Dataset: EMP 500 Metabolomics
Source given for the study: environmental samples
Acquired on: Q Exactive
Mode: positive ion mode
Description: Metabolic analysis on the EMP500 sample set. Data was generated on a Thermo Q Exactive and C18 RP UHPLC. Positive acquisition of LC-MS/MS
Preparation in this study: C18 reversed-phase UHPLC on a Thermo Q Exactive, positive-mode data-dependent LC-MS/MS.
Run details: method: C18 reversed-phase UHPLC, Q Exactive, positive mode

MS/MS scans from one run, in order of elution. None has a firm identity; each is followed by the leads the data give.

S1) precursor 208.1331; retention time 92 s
strong (>30%): 208.1334 [C12H18NO2+ (precursor)] 190.1227 [C12H16NO+ (loss of H2O)]
medium (5-30%): 84.9599 143.9974 149.0598 [C9H9O2+ (loss of C3H9N)] 162.1279 [C11H16N+ (loss of CH2O2)] 190.0875
weak (<5%): 102.9705 125.9863 150.0660
Assignment: Composition C12H18NO2+; not identified further. This scan alone may not settle the call. Confidence 0.97.

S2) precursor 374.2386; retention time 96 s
strong (>30%): 89.0598 [C4H9O2+] 133.0861 [C6H13O3+] 357.2124 [C15H33O9+ (loss of NH3)]
medium (5-30%): 101.0598 [C5H9O2+] 145.0860 [C7H13O3+] 57.0341 [C3H5O+] 195.1229 [C8H19O5+] 87.0443 [C4H7O2+] 151.0967 [C6H15O4+] 189.1127 [C9H17O4+]
Assignment: Tentatively 1,3-bis[2-[2-(2-hydroxyethoxy)ethoxy]ethoxy]propan-2-ol, OCCOCCOCCOCC(O)COCCOCCOCCO or a related isomer (C15H32O9, [M+NH4]+). Class: Glycerolipids. Confidence 0.51.
Chance of each structure for C15H32O9 [M+NH4]+: 0.32 1,3-bis[2-[2-(2-hydroxyethoxy)ethoxy]ethoxy]propan-2-ol, OCCOCCOCCOCC(O)COCCOCCOCCO; 0.07 OCCOCCOCC(COCCOCCO)OCCOCCO; 0.04 OCCOCCOCCOCCOCCOCCOCC(O)CO; 0.57 something else

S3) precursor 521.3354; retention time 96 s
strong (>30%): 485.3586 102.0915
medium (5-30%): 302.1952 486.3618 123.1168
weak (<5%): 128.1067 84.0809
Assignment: Best ion formula, uncertain: C30H46N2NaO4+. Another ion of the same compound would help confirm this. Some main peaks are unassigned, so the spectrum may be mixed.

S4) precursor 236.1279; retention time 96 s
strong (>30%): 236.1284 [C13H18NO3+ (precursor)] 218.1180 [C13H16NO2+ (loss of H2O)]
medium (5-30%): 190.1227 [C12H16NO+ (loss of CH2O2)] 176.1072 [C11H14NO+ (loss of C2H4O2)]
weak (<5%): 87.0442 [C4H7O2+] 230.8818 219.1220 84.9599 213.0075 213.9229
Assignment: C13H18NO3+; most likely C13H17NO3 as [M+H]+. No structure assigned. Confidence 0.80.

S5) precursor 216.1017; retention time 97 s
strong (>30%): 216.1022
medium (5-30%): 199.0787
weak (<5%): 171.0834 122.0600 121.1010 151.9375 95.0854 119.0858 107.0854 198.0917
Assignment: C13H14NO2+; most likely C13H13NO2 as [M+H]+. No structure assigned.

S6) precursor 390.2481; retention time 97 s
strong (>30%): 149.0235 [C8H5O3+] 102.0914 [C5H12NO+] 390.2486 [C19H36NO7+ (precursor)]
medium (5-30%): 71.0860 [C5H11+] 123.1173 [C9H15+] 167.0343 [C8H7O4+] 57.0704 [C4H9+]
weak (<5%): 81.0700 [C6H9+] 224.1266 189.0766
Assignment: C19H36NO7+; most likely C19H35NO7 as [M+H]+. No structure assigned. Confidence 0.82.
Chance of each structure for C19H35NO7 [M+H]+: 0.16 CC1(C)CC(OC(=O)CCC(=O)OCCOCCO)CC(C)(C)N1CCO (in silico); 0.84 something else

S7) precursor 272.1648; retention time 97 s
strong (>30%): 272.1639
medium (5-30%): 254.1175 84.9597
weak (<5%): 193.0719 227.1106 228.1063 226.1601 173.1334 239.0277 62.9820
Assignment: Best ion formula, uncertain: C17H22NO2+. This scan alone may not settle the call.

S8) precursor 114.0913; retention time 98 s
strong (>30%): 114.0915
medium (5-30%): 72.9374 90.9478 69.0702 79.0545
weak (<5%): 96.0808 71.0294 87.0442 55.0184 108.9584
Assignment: C6H12NO+; most likely C6H11NO as [M+H]+. No structure assigned.

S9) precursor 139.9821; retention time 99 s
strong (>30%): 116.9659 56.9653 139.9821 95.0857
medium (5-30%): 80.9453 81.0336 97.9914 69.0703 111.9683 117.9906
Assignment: Reads as inorganic or metal-containing ion. Confidence 0.80.

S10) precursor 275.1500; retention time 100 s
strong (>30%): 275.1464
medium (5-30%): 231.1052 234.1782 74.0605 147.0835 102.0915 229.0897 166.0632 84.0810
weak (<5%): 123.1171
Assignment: Small ions: 123.1171 C9H15+, 102.0915 C5H12NO+, 84.0810 C5H10N+, 74.0605 C3H8NO+. Often a marker: 84.0810 (lysine or pipecolate immonium); isomers are possible. Formula: undetermined. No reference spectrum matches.

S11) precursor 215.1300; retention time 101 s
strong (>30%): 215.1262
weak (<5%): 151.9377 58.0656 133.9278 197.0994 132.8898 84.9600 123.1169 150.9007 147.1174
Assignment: Small ions: 147.1174 C11H15+, 123.1169 C9H15+, 58.0656 C3H8N+. Formula: undetermined. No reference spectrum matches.

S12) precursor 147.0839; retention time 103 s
strong (>30%): 147.0833 [C7H15OS+ (precursor)]
medium (5-30%): 62.9904 [CH3OS+ (loss of C6H12)] 97.1013 [C7H13+ (loss of H2OS)] 85.1013 [C6H13+ (loss of CH2OS)] 55.0548 [C4H7+ (loss of C3H8OS)] 77.0058 [C2H5OS+ (loss of C5H10)]
weak (<5%): 124.0150 95.0855 [C7H11+ (loss of H4OS)] 69.0703 [C5H9+ (loss of C2H6OS)] 91.0212 [C3H7OS+ (loss of C4H8)]
Assignment: C7H15OS+; most likely C7H14OS as [M+H]+. No structure assigned. Confidence 0.84.

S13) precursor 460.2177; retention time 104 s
strong (>30%): 202.1075 [C9H16NO4+] 260.1129 [C11H18NO6+] 460.2183 [C21H34NO10+ (precursor)] 123.1169 [C9H15+]
medium (5-30%): 145.0497 [C6H9O4+] 203.0550 [C8H11O6+] 81.0701 [C6H9+] 84.0809 [C5H10N+] 102.0914 [C5H12NO+] 99.0441 [C5H7O2+]
Assignment: Best ion formula, uncertain: C21H34NO10+. Confidence 0.58.
Chance of each structure for C21H33NO10 [M+H]+: 0.11 CC1(C)CC(OC(=O)CCC(=O)O)CC(C)(C)N1CCOC(=O)CCC(=O)OCC(=O)O (in silico); 0.89 something else

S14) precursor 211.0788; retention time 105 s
strong (>30%): 211.0786 [C11H15O2S+ (precursor)]
medium (5-30%): 161.0964 [C11H13O+ (loss of H2OS)] 107.0492 [C7H7O+] 121.0649 [C8H9O+ (loss of C3H6OS)] 149.0964 [C10H13O+ (loss of CH2OS)] 62.9903 [CH3OS+] 117.0369 [C5H9OS+ (loss of C6H6O)]
weak (<5%): 168.0771 159.0807 [C11H11O+ (loss of H4OS)] 194.1175
Assignment: Best ion formula, uncertain: C11H15O2S+. Confidence 0.82.

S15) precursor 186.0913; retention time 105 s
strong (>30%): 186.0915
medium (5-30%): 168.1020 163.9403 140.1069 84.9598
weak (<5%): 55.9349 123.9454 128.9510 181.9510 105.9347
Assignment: Composition C12H12NO+; not identified further. May be an in-source fragment.
